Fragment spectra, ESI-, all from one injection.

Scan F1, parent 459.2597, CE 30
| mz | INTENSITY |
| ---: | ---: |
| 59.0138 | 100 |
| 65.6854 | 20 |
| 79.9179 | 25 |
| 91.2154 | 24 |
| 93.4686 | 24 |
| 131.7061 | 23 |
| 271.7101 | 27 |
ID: Tentative composition C23H39O9-. This scan alone may not settle the call. Much of the strong signal is not assigned to this ion. The spectrum may be mixed. Observed at 10.2 min.

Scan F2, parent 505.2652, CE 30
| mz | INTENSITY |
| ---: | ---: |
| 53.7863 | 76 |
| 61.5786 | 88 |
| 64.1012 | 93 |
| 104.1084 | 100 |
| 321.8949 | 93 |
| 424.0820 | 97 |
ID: Tentative composition C24H41O11-. Another ion of the same compound would help confirm this. Much of the strong signal is not assigned to this ion. The spectrum may be mixed. Observed at 10.2 min.

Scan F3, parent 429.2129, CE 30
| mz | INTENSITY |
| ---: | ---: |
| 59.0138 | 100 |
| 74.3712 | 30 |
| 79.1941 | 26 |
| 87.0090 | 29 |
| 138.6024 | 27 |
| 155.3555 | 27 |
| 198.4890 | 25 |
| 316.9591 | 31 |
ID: Tentative composition C21H33O9-. Another ion of the same compound would help confirm this. Much of the strong signal is not assigned to this ion. The spectrum may be mixed. Observed at 10.2 min.

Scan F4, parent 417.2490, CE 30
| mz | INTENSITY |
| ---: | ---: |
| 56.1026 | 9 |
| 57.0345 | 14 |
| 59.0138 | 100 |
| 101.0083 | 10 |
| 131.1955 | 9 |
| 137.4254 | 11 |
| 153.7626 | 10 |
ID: Tentative composition C21H37O8-. The spectrum may be mixed. Observed at 10.2 min.
Peaks:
57.0345 C3H5O-
59.0138 C2H3O2-

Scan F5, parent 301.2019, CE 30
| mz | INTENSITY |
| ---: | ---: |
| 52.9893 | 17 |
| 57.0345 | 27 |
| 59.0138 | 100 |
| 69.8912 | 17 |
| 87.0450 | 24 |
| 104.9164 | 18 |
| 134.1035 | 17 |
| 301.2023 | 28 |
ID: Tentative composition C16H29O5-. The spectrum may be mixed. Observed at 10.2 min.
Peaks:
57.0345 C3H5O-
59.0138 C2H3O2-
87.0450 C4H7O2-
301.2023 C16H29O5- (precursor)

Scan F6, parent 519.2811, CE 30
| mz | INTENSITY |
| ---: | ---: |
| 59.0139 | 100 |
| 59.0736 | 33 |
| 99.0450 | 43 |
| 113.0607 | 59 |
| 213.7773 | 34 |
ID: Tentative composition C25H43O11-. This scan alone may not settle the call. The spectrum may be mixed. Observed at 10.2 min.
Peaks:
59.0139 C2H3O2-
99.0450 C5H7O2-
113.0607 C6H9O2-

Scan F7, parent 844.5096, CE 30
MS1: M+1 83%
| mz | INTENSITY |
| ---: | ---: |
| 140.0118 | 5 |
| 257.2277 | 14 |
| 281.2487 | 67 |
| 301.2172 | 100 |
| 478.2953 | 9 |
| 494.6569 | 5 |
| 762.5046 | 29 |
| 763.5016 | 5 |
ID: Tentative composition C45H76NNaO10P-. Another ion of the same compound would help confirm this. Observed at 10.2 min.
Peaks:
257.2277 C19H29-
281.2487 C18H33O2-
301.2172 C20H29O2-
478.2953 C30H40NO4-
762.5046 C41H74NNaO8P- loss of C4H2O2

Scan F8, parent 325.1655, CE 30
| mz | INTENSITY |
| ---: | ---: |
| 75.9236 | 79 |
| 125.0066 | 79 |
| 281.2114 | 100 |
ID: Tentative composition C17H25O6-. Another ion of the same compound would help confirm this. The spectrum may be mixed. Observed at 10.2 min.

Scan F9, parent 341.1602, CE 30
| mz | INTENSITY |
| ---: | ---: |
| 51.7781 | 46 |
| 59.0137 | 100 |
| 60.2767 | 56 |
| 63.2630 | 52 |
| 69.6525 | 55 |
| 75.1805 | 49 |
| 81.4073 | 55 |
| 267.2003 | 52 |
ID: Composition C17H25O7-; not identified further. This scan alone may not settle the call. Much of the strong signal is not assigned to this ion. The spectrum may be mixed. Observed at 10.2 min.

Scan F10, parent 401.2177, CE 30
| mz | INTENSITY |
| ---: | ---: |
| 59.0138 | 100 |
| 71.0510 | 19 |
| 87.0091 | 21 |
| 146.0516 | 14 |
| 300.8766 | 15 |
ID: Tentative composition C20H33O8-. The spectrum may be mixed. Observed at 10.2 min.
Peaks:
59.0138 C2H3O2-
71.0510 C4H7O-
87.0091 C3H3O3-

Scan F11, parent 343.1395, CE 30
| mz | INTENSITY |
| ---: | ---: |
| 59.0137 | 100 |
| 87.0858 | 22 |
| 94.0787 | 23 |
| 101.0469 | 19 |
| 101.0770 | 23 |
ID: Tentative composition C16H23O8-. The spectrum may be mixed. Observed at 10.2 min.
Peaks:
59.0137 C2H3O2-

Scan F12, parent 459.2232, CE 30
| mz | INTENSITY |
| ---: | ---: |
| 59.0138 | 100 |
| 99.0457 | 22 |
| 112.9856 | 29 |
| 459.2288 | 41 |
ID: Tentative composition C22H35O10-. This scan alone may not settle the call. The spectrum may be mixed. Observed at 10.2 min.
Peaks:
59.0138 C2H3O2-
99.0457 C5H7O2-
459.2288 C22H35O10- (precursor)

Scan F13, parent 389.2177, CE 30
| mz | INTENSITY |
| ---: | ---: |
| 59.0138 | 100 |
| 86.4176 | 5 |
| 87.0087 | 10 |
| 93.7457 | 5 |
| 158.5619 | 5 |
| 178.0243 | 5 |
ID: Tentative composition C19H33O8-. The spectrum may be mixed. Observed at 10.2 min.
Peaks:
59.0138 C2H3O2-
87.0087 C3H3O3-

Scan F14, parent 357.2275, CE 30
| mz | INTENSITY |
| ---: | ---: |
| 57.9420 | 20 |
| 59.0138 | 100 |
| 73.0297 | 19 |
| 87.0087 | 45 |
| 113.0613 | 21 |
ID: Tentative composition C19H33O6-. The spectrum may be mixed. Observed at 10.2 min.
Peaks:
59.0138 C2H3O2-
73.0297 C3H5O2-
87.0087 C3H3O3-
113.0613 C6H9O2-

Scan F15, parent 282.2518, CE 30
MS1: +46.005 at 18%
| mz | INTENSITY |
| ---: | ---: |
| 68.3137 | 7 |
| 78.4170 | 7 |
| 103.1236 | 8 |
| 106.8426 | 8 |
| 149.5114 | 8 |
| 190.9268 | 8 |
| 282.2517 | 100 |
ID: Tentative composition C18H33O2-. The selected precursor is its M+1 isotope peak. Observed at 10.2 min.

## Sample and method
Species: Caenorhabditis elegans
Mass spectrometer: Thermo Orbitrap ID-X Tribrid
Study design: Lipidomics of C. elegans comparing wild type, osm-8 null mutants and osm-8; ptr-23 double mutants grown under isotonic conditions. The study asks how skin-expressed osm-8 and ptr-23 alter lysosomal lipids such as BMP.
Medium: NGM plates with OP50, 51 mM NaCl
Time: day 1 adult
Method: negative mode lipidomics, C18
Genotype: osm-8(dr170) mutant
Material: whole worms (day 1 adults)
Data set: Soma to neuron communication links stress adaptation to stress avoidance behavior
